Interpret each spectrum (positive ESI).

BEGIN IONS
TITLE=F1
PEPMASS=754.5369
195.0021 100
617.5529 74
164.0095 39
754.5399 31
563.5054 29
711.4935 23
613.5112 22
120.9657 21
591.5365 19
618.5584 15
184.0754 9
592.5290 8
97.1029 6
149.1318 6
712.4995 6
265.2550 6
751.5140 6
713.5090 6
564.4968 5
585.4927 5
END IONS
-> Ion formula C40H78NNaO8P+; adduct and structure open. Retention time: 6.8 min.
Peaks:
- 754.5399: C40H78NNaO8P+ (precursor)
- 713.5090: C38H75NaO8P+
- 711.4935: C38H73NaO8P+
- 585.4927: C38H65O4+
- 564.4968: C33H67NNaO4+
- 184.0754: C12H10NO+
- 164.0095: C2H8NNaO4P+

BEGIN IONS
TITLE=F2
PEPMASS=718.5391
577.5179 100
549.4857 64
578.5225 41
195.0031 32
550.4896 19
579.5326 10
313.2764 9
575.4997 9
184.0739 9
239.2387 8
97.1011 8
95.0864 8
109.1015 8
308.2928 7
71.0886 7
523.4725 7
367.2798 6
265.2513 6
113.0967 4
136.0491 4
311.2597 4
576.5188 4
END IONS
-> Ion formula C39H77NO8P+; adduct and structure open. This scan alone may not settle the call. Retention time: 7.2 min.

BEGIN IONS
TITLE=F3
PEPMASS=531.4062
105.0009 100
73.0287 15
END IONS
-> Ion formula C30H59O5S+; adduct and structure open. This scan alone may not settle the call. Retention time: 7.6 min.
Peaks:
- 105.0009: C3H5O2S+
- 73.0287: C3H5O2+

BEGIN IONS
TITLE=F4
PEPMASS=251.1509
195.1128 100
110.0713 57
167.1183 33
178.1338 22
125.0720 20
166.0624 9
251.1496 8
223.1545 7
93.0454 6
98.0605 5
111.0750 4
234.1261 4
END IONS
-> C12H19N4O2+; most likely C12H18N4O2 as [M+H]+. No structure assigned. Retention time: 0.5 min.
Possible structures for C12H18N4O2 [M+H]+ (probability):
- 0.37 Cyclo(histidyl-leucyl), CC(C)CC1NC(=O)C(Cc2cnc[nH]2)NC1=O
- 0.63 not listed
Peaks:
- 251.1496: C12H19N4O2+ (precursor)
- 195.1128: C10H15N2O2+
- 178.1338: C10H16N3+
- 167.1183: C9H15N2O+
- 166.0624: C7H8N3O2+
- 125.0720: C6H9N2O+
- 110.0713: C5H8N3+
- 98.0605: C5H8NO+
- 93.0454: C5H5N2+

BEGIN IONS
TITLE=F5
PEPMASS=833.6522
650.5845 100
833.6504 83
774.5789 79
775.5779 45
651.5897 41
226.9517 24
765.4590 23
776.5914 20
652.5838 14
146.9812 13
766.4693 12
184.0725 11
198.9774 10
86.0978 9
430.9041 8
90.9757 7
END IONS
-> Ion formula C47H91N2NaO6P+; adduct and structure open. Retention time: 9.3 min.

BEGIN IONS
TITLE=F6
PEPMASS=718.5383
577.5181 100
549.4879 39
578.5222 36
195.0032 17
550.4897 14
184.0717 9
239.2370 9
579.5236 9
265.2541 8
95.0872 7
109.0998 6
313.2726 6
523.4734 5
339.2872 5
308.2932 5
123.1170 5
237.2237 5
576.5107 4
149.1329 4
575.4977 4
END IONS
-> Ion formula C39H77NO8P+; adduct and structure open. Retention time: 6.6 min.

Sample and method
Sample origin: Escherichia coli
Mass spectrometer: impact HD
Sample: strain: BL21; extract: methanol-water (4:1); genotype: carries pCap05 vector with Akkermansia BGC
Title: Akkermansia muciniphila BGC cloned vector
